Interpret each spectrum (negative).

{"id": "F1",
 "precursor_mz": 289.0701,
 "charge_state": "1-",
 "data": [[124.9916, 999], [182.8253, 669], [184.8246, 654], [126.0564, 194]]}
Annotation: The ion is C9H18ClO8-. This ion alone may not settle the call. Much of the strong signal is not assigned to this ion. It comes off at 0.5 min.

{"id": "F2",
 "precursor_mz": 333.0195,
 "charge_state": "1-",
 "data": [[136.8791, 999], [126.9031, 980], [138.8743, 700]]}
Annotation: Likely inorganic or metal-containing ion. Confidence 0.80. It comes off at 0.5 min.

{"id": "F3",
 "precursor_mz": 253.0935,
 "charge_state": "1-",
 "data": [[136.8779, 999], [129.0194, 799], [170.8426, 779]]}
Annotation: Best ion formula, uncertain: C9H17O8-. Much of the strong signal is not assigned to this ion. It comes off at 0.5 min.

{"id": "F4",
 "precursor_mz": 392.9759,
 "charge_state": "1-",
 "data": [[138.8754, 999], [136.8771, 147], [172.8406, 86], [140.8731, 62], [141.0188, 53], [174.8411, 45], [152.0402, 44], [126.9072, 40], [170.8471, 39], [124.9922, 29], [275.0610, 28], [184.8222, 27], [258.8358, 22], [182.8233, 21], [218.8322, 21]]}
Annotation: Likely inorganic or metal-containing ion. Confidence 0.80. It comes off at 0.5 min.

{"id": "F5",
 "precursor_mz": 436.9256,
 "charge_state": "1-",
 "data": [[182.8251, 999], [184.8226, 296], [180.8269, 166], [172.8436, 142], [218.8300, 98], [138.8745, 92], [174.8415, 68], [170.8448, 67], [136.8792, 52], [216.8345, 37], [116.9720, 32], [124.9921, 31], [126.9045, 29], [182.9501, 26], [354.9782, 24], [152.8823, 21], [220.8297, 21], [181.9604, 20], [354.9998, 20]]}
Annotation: Likely inorganic or metal-containing ion. Confidence 0.80. It comes off at 0.5 min.

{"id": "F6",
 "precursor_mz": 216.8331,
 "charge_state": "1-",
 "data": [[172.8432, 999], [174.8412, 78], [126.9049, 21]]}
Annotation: Best ion formula, uncertain: C2HBr2O2-. The selected precursor is its M+2 isotope peak. It comes off at 0.5 min.

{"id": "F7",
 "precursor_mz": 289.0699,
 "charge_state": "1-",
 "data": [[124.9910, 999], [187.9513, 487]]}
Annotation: The ion is C9H18ClO8-. This ion alone may not settle the call. Much of the strong signal is not assigned to this ion. It comes off at 0.5 min.

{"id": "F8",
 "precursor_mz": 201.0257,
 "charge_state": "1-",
 "data": [[157.0361, 999, "C4H5N4O3-"], [118.9705, 726]]}
Annotation: Best ion formula, uncertain: C5H5N4O5-. This scan alone may not settle the call. Confidence 0.77. It comes off at 0.5 min.

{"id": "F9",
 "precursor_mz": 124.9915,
 "data": [[124.9917, 999, "C2H5O4S- precursor"], [106.9809, 337, "C2H3O3S-"], [122.9754, 64]]}
Annotation: C2H5O4S-; most likely C2H6O4S as [M-H]-. No structure assigned. Confidence 0.98. It comes off at 0.5 min.
Structure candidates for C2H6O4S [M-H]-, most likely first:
- Isethionic acid, O=S(=O)(O)CCO 0.50
- 1-hydroxyethane-1-sulfonic acid, CC(O)S(=O)(=O)O 0.05
- something else 0.45

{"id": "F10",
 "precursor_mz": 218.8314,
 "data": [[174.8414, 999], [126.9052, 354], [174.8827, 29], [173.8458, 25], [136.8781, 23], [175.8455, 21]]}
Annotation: Likely inorganic or metal-containing ion. Confidence 0.80. It comes off at 0.5 min.

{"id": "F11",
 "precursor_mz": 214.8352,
 "data": [[170.8451, 999, "CHBr2-"], [172.8432, 269]]}
Annotation: Likely Dibromoacetic acid, O=C(O)C(Br)Br (C2H2Br2O2, [M-H]-). Likely class: Carboxylic acids and derivatives. Confidence 0.81. It comes off at 0.5 min.
Structure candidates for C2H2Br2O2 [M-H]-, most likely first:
- Dibromoacetic acid, O=C(O)C(Br)Br 0.81
- something else 0.19

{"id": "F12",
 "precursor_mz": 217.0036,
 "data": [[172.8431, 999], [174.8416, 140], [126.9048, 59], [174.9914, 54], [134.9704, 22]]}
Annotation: Likely inorganic or metal-containing ion. Confidence 0.80. The spectrum may be mixed. It comes off at 0.6 min.

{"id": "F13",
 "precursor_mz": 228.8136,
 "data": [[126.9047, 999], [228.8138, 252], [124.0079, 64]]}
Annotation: Likely inorganic or metal-containing ion. Confidence 0.80. It comes off at 0.6 min.

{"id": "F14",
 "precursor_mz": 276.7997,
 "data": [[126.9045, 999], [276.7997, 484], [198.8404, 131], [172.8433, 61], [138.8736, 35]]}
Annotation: Likely inorganic or metal-containing ion. This scan alone may not settle the call. Confidence 0.78. It comes off at 0.6 min.

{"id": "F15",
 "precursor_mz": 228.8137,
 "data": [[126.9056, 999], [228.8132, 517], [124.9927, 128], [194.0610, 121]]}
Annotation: Likely inorganic or metal-containing ion. This scan alone may not settle the call. Confidence 0.78. It comes off at 0.6 min.

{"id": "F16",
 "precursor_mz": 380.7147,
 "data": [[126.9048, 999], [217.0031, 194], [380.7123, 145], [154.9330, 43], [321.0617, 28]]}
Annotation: Likely inorganic or metal-containing ion. This scan alone may not settle the call. Confidence 0.78. It comes off at 0.6 min.

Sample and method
Species: Asparagopsis taxiformis
MS platform: Bruker timsTOF
Material: gametophyte thalli
Sample: chromatography: Reversed phase; Phenomenex Kinetex C18 (50 x 2.1mm,1.7um); temp: no; fractiontype: no; sample source: sample; month: no
Data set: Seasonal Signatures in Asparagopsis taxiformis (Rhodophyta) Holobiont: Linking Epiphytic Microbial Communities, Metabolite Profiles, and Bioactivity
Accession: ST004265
